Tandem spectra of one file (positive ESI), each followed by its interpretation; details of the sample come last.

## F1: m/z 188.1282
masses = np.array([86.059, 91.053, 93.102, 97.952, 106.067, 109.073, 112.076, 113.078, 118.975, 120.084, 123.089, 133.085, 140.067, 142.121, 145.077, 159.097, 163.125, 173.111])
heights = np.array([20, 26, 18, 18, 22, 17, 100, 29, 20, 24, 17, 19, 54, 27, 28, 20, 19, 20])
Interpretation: The ion is C9H18NO3+. Some main peaks are unassigned, so the spectrum may be mixed. RT 0.7 min.

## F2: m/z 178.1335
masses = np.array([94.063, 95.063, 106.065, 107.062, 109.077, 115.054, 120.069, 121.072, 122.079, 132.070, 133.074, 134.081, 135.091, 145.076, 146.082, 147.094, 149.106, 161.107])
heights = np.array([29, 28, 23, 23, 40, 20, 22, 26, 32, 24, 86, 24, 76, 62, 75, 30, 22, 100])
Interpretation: Ion C10H16N3+, likely [M+H]+ of C10H15N3; structure open. Some main peaks are unassigned, so the spectrum may be mixed. RT 1.1 min.

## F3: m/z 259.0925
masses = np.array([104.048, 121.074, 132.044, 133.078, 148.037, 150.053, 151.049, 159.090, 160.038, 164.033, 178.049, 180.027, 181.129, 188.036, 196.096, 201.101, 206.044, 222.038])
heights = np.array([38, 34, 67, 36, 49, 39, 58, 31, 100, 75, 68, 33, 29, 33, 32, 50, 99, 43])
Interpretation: Tentative composition C10H15N2O6+. RT 1.2 min.

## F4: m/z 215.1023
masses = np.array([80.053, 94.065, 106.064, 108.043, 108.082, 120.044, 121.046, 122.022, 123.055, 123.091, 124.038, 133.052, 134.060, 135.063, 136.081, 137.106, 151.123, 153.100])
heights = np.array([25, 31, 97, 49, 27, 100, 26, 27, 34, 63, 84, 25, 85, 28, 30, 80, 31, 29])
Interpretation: Tentative composition C9H15N2O4+. A better scan would help confirm this. RT 0.5 min.

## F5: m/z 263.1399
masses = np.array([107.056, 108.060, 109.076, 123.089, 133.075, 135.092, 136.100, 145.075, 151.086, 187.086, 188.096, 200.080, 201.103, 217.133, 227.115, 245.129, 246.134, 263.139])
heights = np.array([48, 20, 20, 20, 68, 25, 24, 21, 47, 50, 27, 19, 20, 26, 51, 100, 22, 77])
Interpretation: Tentative composition C14H19N2O3+. A better scan would help confirm this. RT 1.2 min.

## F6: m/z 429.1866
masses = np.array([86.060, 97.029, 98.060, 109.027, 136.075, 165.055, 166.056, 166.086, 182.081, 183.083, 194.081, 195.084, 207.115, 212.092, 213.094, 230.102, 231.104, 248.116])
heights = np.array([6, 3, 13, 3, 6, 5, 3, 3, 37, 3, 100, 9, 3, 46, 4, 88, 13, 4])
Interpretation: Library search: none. No formula scored well. Small ions: 98.060 C5H8NO+, 86.060 C4H8NO+. RT 0.6 min.

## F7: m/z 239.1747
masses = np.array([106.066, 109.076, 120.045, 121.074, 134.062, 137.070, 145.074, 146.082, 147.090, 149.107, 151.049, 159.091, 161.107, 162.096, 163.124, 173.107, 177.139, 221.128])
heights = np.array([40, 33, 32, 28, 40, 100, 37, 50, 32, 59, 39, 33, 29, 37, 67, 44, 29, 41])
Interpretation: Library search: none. No formula scored well. Small ions: 149.107 C9H13N2+, 109.076 C6H9N2+. RT 1.1 min.

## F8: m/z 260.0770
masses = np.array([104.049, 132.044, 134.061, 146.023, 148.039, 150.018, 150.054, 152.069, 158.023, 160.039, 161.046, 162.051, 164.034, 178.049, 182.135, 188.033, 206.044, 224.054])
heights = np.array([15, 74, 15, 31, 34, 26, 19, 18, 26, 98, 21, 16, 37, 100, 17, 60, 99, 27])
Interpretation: Tentative composition C10H14NO7+. A better scan would help confirm this. RT 1.1 min.

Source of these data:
Species: Solanum tuberosum
Instrument: maXis Impact
Study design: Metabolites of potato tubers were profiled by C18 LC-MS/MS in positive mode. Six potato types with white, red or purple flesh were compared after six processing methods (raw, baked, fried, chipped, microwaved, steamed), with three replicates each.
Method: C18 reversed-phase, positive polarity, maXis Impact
Strain: Purple Majesty
Treatment: Fries
Material: potato tuber
Flesh color: Purple
Title: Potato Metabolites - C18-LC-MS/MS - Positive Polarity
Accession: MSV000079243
